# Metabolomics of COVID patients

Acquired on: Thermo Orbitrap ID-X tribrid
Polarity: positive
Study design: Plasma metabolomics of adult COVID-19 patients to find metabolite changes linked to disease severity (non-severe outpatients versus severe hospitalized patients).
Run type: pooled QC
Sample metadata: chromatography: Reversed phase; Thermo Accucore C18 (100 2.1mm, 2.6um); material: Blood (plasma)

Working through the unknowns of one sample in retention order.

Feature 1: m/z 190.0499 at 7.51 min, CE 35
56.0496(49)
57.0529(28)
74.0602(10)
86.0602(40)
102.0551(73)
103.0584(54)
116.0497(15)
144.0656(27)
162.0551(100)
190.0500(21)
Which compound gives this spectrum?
Ion C10H8NO3+, likely [M+H]+ of C10H7NO3; structure open. The spectrum may be mixed.

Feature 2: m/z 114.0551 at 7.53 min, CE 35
55.0179(12) [C3H3O+ (C2H5NO lost)]
55.0544(11) [C4H7+ (CHNO2 lost)]
58.0289(10) [C2H4NO+ (C3H4O lost)]
68.0495(67) [C4H6N+ (CH2O2 lost)]
69.0700(17)
70.0652(18) [C4H8N+ (CO2 lost)]
82.0288(24) [C4H4NO+ (CH4O lost)]
86.0601(20) [C4H8NO+ (CO lost)]
96.0809(9)
114.0549(100) [C5H8NO2+ precursor]
What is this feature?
Ion C5H8NO2+, likely [M+H]+ of C5H7NO2; structure open. The spectrum may be mixed.

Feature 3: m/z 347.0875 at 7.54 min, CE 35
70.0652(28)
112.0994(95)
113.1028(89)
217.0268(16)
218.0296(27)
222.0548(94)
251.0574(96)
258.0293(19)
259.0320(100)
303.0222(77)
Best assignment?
Ion C16H15N2O7+, likely [M+H]+ of C16H14N2O7; structure open. The spectrum may be mixed.

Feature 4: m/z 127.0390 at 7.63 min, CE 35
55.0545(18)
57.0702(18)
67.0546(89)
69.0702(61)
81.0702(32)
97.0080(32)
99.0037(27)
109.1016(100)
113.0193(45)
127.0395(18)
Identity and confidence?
Best ion formula, uncertain: C6H7O3+. Much of the strong signal is not assigned to this ion. The spectrum may be mixed.

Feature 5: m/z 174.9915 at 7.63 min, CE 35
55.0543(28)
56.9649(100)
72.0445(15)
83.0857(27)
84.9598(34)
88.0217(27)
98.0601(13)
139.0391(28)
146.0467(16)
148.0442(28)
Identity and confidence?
Reads as calcium adduct ion (CaC4H7O5+). The spectrum may be mixed.

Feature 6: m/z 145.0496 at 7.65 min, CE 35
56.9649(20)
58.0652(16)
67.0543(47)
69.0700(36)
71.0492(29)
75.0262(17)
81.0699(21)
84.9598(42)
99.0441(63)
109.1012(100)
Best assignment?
Composition C6H9O4+; not identified further. Much of the strong signal is not assigned to this ion. The spectrum may be mixed.

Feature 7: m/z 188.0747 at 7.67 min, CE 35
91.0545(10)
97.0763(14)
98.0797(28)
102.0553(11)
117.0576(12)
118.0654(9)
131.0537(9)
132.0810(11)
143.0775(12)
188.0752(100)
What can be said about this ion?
Composition C7H11N2O4+; not identified further. The selected precursor is its M+1 isotope peak.

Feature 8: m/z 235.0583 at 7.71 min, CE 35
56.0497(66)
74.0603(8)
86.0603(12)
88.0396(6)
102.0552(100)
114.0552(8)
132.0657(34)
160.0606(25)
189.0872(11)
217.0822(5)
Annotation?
By mass alone: 160.0606 C6H10NO4+, 132.0657 C5H10NO3+, 114.0552 C5H8NO2+, 102.0552 C4H8NO2+, 88.0396 C3H6NO2+, 86.0603 C4H8NO+, 74.0603 C3H8NO+, 56.0497 C3H6N+. The spectrum may be mixed.
